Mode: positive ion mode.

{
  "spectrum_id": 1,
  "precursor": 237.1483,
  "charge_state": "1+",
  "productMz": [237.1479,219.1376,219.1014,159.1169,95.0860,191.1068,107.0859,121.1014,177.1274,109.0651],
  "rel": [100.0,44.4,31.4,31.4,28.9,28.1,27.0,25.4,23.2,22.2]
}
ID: Likely formula C14H20O3 ([M+H]+, ion C14H21O3+). (p = 0.87). It comes off at 372 s.
Peak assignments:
237.1479: C14H21O3+ precursor
219.1376: C14H19O2+
191.1068: C12H15O2+
177.1274: C12H17O+
159.1169: C12H15+
121.1014: C9H13+
109.0651: C7H9O+
107.0859: C8H11+
95.0860: C7H11+

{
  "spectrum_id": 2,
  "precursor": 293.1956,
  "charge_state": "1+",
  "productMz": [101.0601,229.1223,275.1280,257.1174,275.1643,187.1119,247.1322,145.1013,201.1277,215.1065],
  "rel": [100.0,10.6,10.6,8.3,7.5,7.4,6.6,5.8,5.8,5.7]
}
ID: Likely formula C14H28O6 ([M+H]+, ion C14H29O6+). (p = 0.89). It comes off at 374 s.
Peak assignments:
145.1013: C11H13+
101.0601: C5H9O2+

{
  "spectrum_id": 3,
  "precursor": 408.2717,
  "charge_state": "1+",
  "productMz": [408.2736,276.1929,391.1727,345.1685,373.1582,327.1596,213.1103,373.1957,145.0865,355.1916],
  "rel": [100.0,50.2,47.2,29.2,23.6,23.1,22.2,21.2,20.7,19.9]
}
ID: Fragments with one fitting formula: 145.0865 C7H13O3+. It comes off at 422 s.

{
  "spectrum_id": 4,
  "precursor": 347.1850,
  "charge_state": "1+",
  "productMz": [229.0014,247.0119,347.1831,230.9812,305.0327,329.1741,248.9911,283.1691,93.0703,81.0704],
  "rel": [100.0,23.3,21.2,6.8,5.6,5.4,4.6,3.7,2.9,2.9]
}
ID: The ion is C20H27O5+. Some main peaks are unassigned, so the spectrum may be mixed. It comes off at 439 s.

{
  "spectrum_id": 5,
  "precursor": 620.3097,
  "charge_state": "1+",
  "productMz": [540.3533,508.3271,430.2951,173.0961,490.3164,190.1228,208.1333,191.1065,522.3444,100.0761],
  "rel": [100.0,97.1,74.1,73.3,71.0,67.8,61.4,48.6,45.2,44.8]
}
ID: Losses from the precursor: SO3 to 540.3533. Fragments with one fitting formula: 100.0761 C5H10NO+. Ranked ion formulas (unconfirmed): C29H52NO9P2+, score 0.08. It comes off at 424 s.

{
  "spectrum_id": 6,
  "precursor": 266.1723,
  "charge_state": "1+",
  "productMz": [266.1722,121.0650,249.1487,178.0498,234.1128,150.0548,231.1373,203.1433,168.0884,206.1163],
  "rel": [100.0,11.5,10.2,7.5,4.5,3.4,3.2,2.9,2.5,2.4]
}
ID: Ion formula probably C13H25NNaO3+. This ion alone may not settle the call. It comes off at 444 s.

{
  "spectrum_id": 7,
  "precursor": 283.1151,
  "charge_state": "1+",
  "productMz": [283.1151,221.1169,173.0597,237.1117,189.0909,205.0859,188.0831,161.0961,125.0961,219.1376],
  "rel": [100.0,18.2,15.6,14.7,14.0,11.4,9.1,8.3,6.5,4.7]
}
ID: Likely formula C12H20O6 ([M+Na]+, ion C12H20NaO6+). This ion alone may not settle the call. (p = 0.86). It comes off at 406 s.
Peak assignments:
283.1151: C12H20NaO6+ precursor
205.0859: C12H13O3+
189.0909: C12H13O2+
188.0831: C12H12O2+•
173.0597: C11H9O2+
161.0961: C11H13O+
125.0961: C8H13O+

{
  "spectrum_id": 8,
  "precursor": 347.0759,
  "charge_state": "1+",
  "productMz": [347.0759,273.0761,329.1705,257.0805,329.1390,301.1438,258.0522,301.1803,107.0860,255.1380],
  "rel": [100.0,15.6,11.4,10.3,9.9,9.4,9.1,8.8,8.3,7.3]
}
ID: Ion formula probably C17H15O8+. It comes off at 342 s.

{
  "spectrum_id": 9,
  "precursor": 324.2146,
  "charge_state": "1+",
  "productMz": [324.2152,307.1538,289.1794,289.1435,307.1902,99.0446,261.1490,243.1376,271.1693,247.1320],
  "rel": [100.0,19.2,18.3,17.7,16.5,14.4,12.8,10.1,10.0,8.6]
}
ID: The ion is C16H31NNaO4+. This ion alone may not settle the call. (p = 0.91). It comes off at 447 s.
Peak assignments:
324.2152: C16H31NNaO4+ precursor
99.0446: C5H7O2+

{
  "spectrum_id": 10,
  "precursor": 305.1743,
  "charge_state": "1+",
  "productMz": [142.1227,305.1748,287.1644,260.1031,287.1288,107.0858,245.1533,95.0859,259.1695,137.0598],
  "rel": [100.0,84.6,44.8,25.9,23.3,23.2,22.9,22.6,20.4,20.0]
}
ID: Ion formula probably C18H25O4+. (p = 0.58). It comes off at 373 s.
Peak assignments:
305.1748: C18H25O4+ precursor
287.1644: C18H23O3+
259.1695: C17H23O2+
245.1533: C16H21O2+
137.0598: C8H9O2+
107.0858: C8H11+
95.0859: C7H11+

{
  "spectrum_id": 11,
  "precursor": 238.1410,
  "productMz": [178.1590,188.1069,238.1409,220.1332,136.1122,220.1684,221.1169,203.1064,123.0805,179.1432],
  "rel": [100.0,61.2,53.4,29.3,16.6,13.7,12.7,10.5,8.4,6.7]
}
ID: The ion is C11H21NNaO3+. This ion alone may not settle the call. Some main peaks are unassigned, so the spectrum may be mixed. It comes off at 349 s.

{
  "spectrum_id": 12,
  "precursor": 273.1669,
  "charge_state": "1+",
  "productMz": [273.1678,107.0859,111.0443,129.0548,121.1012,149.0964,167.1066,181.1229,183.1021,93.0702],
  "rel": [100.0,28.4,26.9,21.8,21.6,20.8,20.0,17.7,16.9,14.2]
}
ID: Likely formula C12H26O5 ([M+Na]+, ion C12H26NaO5+). This ion alone may not settle the call. (p = 0.87). It comes off at 339 s.
Peak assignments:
273.1678: C12H26NaO5+ precursor
181.1229: C11H17O2+
167.1066: C10H15O2+
149.0964: C10H13O+
129.0548: C6H9O3+
121.1012: C9H13+
111.0443: C6H7O2+
107.0859: C8H11+
93.0702: C7H9+

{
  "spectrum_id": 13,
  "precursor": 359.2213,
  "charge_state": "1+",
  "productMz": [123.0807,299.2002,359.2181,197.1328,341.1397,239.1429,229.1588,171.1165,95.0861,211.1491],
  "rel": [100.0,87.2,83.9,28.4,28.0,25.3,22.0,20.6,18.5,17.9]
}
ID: Losses from the precursor: C2H4O2 to 299.2002. Ranked ion formulas (unconfirmed): C22H31O4+, score 0.84. Under C22H31O4+: fragments: 299.2002 C20H27O2+, 239.1429 C17H19O+, 229.1588 C16H21O+, 211.1491 C16H19+, 197.1328 C15H17+, 171.1165 C13H15+, 123.0807 C8H11O+, 95.0861 C7H11+. It comes off at 396 s.

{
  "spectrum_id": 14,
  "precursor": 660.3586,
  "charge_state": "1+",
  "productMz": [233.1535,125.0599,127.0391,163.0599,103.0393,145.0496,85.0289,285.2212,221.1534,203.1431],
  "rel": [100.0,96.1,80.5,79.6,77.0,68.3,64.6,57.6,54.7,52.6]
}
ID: Likely formula C32H50O13 ([M+NH4]+, ion C32H54NO13+). (p = 0.82). It comes off at 426 s.
Peak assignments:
285.2212: C20H29O+
233.1535: C15H21O2+
221.1534: C14H21O2+
203.1431: C14H19O+
163.0599: C6H11O5+
145.0496: C6H9O4+
127.0391: C6H7O3+
125.0599: C7H9O2+
103.0393: C4H7O3+
85.0289: C4H5O2+

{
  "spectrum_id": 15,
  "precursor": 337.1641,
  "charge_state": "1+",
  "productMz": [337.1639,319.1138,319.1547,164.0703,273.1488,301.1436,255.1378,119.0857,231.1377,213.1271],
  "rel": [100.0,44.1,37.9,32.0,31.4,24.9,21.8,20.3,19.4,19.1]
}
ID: Likely formula C18H24O6 ([M+H]+, ion C18H25O6+). (p = 0.91). It comes off at 322 s.
Peak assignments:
337.1639: C18H25O6+ precursor
319.1547: C18H23O5+
301.1436: C18H21O4+
273.1488: C17H21O3+
255.1378: C17H19O2+
231.1377: C15H19O2+
213.1271: C15H17O+
119.0857: C9H11+

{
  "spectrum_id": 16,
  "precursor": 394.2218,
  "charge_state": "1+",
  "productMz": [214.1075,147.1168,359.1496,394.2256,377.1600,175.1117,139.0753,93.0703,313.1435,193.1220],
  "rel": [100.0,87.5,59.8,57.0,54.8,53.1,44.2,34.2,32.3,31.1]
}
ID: Fragments with one fitting formula: 147.1168 C11H15+, 93.0703 C7H9+. It comes off at 326 s.

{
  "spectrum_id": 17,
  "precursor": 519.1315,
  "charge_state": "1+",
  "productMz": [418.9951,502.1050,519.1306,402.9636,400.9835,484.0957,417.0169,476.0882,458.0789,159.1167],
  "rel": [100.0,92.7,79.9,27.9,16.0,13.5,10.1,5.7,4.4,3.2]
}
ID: Losses from the precursor: NH3 to 502.1050, H2O + NH3 to 484.0957. It comes off at 406 s.

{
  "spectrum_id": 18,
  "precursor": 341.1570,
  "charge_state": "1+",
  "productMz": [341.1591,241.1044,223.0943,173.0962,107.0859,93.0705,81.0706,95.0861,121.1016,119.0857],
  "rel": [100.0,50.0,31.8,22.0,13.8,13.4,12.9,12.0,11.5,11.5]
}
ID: Likely formula C15H26O7 ([M+Na]+, ion C15H26NaO7+). A better scan would help confirm this. (p = 0.88). It comes off at 440 s.
Peak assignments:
341.1591: C15H26NaO7+ precursor
241.1044: C10H18NaO5+
223.0943: C10H16NaO4+
173.0962: C12H13O+
121.1016: C9H13+
119.0857: C9H11+
107.0859: C8H11+
95.0861: C7H11+
93.0705: C7H9+
81.0706: C6H9+

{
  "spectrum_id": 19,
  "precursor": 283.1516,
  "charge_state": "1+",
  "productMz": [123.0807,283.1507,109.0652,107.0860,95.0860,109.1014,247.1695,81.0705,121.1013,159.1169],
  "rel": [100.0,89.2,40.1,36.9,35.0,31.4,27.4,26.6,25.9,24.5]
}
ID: Likely formula C13H24O5 ([M+Na]+, ion C13H24NaO5+). This ion alone may not settle the call. (p = 0.87). It comes off at 447 s.
Peak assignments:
283.1507: C13H24NaO5+ precursor
159.1169: C12H15+
123.0807: C8H11O+
121.1013: C9H13+
109.1014: C8H13+
109.0652: C7H9O+
107.0860: C8H11+
95.0860: C7H11+
81.0705: C6H9+

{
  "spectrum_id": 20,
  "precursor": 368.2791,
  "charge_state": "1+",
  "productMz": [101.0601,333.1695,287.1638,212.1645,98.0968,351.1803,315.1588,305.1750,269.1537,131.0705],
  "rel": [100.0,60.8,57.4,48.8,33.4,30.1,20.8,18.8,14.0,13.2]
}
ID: The ion is C21H38NO4+. It comes off at 421 s.

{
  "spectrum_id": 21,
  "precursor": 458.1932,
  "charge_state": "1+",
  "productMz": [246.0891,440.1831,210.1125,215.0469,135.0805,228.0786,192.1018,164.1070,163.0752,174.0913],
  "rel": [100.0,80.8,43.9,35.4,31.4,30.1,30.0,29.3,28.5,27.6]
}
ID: Losses from the precursor: H2O to 440.1831. Ranked ion formulas (unconfirmed): C21H33NO8P+, score 0.84; C26H29NNaO5+, score 0.11. If right, neutral C21H32NO8P, [M+H]+. Under C21H33NO8P+: main product ions: 440.1831 C21H31NO7P+, 246.0891 C10H17NO4P+, 228.0786 C10H15NO3P+, 215.0469 C9H12O4P+, 210.1125 C11H16NO3+, 192.1018 C11H14NO2+, 174.0913 C11H12NO+, 164.1070 C10H14NO+, 163.0752 C10H11O2+, 135.0805 C9H11O+. It comes off at 393 s.

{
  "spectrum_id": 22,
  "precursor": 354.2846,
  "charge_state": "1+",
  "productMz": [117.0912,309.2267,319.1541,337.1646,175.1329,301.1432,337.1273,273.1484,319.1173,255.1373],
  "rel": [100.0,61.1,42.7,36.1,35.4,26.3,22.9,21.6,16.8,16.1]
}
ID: Likely formula C17H36O6 ([M+NH4]+, ion C17H40NO6+). Some main peaks are unassigned, so the spectrum may be mixed. It comes off at 326 s.

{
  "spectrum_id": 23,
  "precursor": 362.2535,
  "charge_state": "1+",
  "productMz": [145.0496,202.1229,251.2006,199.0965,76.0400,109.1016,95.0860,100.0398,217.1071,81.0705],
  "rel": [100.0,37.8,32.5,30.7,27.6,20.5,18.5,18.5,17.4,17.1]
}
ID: Likely formula C18H35NO6 ([M+H]+, ion C18H36NO6+). (p = 0.76). It comes off at 370 s.
Chance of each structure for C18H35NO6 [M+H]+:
O=C(O)CNC(=O)CCCCCCCC(O)C(O)CCCCCCO (in silico) 0.12
something else 0.88
Peak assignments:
251.2006: C16H27O2+
217.1071: C10H17O5+
199.0965: C10H15O4+
145.0496: C6H9O4+
109.1016: C8H13+
100.0398: C4H6NO2+
95.0860: C7H11+
81.0705: C6H9+
76.0400: C2H6NO2+

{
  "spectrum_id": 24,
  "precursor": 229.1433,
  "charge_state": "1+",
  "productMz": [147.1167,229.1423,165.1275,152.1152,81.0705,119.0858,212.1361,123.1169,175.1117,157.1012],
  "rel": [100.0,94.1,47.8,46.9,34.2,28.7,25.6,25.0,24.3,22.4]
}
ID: Losses from the precursor: 3 H2O to 175.1117, CH2O2 + H2O to 165.1275. Fragments with one fitting formula: 165.1275 C11H17O+, 123.1169 C9H15+, 81.0705 C6H9+. It comes off at 415 s.

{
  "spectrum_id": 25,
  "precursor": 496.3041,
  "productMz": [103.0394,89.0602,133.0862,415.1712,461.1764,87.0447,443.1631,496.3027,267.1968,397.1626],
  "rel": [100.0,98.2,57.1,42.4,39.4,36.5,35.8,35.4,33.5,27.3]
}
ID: Fragments with one fitting formula: 133.0862 C6H13O3+, 103.0394 C4H7O3+, 89.0602 C4H9O2+, 87.0447 C4H7O2+. Ranked ion formulas (unconfirmed): C23H47NO8P+, score 0.13. It comes off at 336 s.

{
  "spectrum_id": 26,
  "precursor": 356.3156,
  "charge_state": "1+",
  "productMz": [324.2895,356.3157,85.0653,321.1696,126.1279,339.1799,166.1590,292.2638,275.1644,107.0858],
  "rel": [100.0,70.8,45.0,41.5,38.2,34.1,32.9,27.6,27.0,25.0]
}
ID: Ion formula probably C21H42NO3+. (p = 0.88). It comes off at 448 s.
Peak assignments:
356.3157: C21H42NO3+ precursor
324.2895: C20H38NO2+
292.2638: C19H34NO+
166.1590: C11H20N+
126.1279: C8H16N+
107.0858: C8H11+
85.0653: C5H9O+

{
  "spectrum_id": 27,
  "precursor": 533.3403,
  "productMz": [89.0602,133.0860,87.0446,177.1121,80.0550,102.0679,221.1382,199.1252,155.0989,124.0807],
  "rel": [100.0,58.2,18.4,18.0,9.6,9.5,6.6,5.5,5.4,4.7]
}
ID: Fragments with one fitting formula: 133.0860 C6H13O3+, 89.0602 C4H9O2+, 87.0446 C4H7O2+. It comes off at 340 s.

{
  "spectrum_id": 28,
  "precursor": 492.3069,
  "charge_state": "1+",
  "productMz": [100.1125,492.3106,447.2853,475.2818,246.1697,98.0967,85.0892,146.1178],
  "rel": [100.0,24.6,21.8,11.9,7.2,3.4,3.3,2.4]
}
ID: Ion formula probably C26H42N3O6+. (p = 0.54). It comes off at 423 s.
Peak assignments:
492.3106: C26H42N3O6+ precursor
475.2818: C26H39N2O6+
447.2853: C25H39N2O5+
246.1697: C12H24NO4+
100.1125: C6H14N+

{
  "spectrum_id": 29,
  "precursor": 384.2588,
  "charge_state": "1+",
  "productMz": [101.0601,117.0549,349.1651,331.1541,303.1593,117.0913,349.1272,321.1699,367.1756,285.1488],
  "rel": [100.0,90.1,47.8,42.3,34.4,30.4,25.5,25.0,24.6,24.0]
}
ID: Likely formula C17H34O8 ([M+NH4]+, ion C17H38NO8+). Some main peaks are unassigned, so the spectrum may be mixed. It comes off at 355 s.

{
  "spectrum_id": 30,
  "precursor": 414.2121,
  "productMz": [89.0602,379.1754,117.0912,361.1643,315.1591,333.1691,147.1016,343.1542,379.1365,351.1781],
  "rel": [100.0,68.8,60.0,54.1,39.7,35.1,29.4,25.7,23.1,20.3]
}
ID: Ion formula probably C20H32NO8+. (p = 0.76). It comes off at 353 s.
Peak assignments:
379.1754: C20H27O7+
361.1643: C20H25O6+
343.1542: C20H23O5+
333.1691: C19H25O5+
315.1591: C19H23O4+
147.1016: C7H15O3+
117.0912: C6H13O2+
89.0602: C4H9O2+

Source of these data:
Source given for the study: environmental samples
MS platform: Q Exactive
Sample: depth (m): 14; material: seawater dissolved organic matter; extract: solid phase extraction (PPL), methanol elution; setting: nearshore; method: C18 reverse phase, Q Exactive
Study: DOM samples from Aruba 2019
